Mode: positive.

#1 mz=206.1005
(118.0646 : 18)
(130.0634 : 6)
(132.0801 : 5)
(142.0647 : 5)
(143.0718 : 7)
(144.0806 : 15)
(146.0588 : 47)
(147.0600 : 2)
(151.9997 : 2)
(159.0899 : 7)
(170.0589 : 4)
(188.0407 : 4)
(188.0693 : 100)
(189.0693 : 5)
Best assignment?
By mass alone: 144.0806 C10H10N+, 132.0801 C9H10N+, 118.0646 C8H8N+. No confident formula. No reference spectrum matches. Elutes at 1.4 min.

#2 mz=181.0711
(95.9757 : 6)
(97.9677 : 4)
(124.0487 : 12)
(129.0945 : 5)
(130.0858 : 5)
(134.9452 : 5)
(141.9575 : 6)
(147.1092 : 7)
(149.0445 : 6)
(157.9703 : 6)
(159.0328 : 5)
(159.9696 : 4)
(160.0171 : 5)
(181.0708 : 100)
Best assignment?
Ion formula C7H9N4O2+; adduct and structure open. A better scan would help confirm this. Elutes at 1.5 min.

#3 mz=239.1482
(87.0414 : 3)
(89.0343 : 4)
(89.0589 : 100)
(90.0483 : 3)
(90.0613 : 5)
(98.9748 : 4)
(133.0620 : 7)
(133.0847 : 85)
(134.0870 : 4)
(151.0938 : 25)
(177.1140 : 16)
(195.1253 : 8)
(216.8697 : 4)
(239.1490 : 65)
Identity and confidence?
Likely pentaethylene glycol, OCCOCCOCCOCCOCCO (C10H22O6, [M+H]+). Likely class: Organooxygen compounds. A better scan would help confirm this. Estimated probability 0.74. Elutes at 1.7 min.
Fragment ions: 89.0589 = C4H9O2+ | 133.0847 = C6H13O3+ | 239.1490 = C10H23O6+ (precursor)
Ranked candidates for C10H22O6 [M+H]+: pentaethylene glycol, OCCOCCOCCOCCOCCO (0.74) | none of these (0.26)

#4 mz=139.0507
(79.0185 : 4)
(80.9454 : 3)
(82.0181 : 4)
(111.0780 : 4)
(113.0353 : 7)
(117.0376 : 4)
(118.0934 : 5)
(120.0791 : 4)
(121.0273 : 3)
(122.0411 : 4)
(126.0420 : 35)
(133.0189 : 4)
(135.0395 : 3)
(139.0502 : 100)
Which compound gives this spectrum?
C6H7N2O2+; most likely C6H6N2O2 as [M+H]+. No structure assigned. A better scan would help confirm this. Estimated probability 0.86. Elutes at 1.8 min.
Fragment ions: 79.0185 = C5H3O+ loss of CH4N2O | 113.0353 = C4H5N2O2+ loss of C2H2 | 126.0420 = C5H6N2O2+• | 139.0502 = C6H7N2O2+ (precursor)
Ranked candidates for C6H6N2O2 [M+H]+: 3-Nitroaniline, Nc1cccc([N+](=O)[O-])c1 (0.10) | 6-diazo-5-hydroxycyclohex-2-en-1-one, [N-]=[N+]=C1C(=O)C=CCC1O (0.04) | none of these (0.86)

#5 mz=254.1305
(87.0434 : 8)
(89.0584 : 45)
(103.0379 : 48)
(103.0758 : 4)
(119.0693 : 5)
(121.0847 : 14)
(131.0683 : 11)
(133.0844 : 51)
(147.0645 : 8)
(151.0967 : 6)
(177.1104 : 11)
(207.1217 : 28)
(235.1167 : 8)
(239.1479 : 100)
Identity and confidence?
No confident formula. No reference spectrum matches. Elutes at 1.8 min.

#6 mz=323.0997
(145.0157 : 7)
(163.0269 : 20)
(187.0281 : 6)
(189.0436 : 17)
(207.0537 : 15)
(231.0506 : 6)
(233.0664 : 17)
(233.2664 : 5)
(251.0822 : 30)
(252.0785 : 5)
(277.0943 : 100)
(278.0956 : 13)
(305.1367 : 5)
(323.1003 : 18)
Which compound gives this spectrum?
Likely metal adduct ion. Estimated probability 0.51. Elutes at 1.8 min.

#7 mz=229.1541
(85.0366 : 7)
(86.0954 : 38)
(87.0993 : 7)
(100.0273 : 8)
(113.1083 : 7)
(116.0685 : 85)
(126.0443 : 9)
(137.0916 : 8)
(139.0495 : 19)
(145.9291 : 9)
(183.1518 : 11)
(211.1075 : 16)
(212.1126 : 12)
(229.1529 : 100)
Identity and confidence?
C11H21N2O3+; most likely C11H20N2O3 as [M+H]+. No structure assigned. Elutes at 1.8 min.

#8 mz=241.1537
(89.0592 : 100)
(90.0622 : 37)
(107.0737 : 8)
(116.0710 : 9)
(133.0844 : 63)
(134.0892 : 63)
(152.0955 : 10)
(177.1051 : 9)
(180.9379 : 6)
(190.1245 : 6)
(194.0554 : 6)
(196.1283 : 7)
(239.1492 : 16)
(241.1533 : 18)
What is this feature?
By mass alone: 116.0710 C5H10NO2+, 89.0592 C4H9O2+. No confident formula. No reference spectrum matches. Elutes at 1.8 min.

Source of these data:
Source: Homo sapiens
MS platform: maXis
Study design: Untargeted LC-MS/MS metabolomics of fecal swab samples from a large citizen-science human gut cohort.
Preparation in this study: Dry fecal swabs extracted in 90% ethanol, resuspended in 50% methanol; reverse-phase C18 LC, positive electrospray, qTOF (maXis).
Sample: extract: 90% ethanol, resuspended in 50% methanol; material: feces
Project: AmericanGut3K dataset
